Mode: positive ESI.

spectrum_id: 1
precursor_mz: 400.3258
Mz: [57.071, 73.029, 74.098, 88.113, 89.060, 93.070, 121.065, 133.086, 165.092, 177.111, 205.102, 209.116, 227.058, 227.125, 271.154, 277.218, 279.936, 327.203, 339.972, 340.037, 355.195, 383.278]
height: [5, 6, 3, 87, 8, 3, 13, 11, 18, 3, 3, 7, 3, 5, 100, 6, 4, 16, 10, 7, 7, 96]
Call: Low-mass fragments fit 89.060 C4H9O2+, 88.113 C5H14N+, 73.029 C3H5O2+. No formula scored well. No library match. Elutes at 12.2 min.

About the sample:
Study design: Study of how chronic exercise training and an acute exercise session affect metabolic risk factors and adipose tissue in overweight adults. Adipose tissue was sampled before and one hour after a 1 h exercise session. Pooled plasma, lipid standards and experiment pools serve as controls.
Sample metadata: run type: standard; method: QTOF positive mode; material: lipid standards
Title: Metabolomics Workbench ST000777 - GNPS - Metabolic Adaptations to Chronic and Acute Exercise in Overweight Adults (ATX-Study) preliminary data
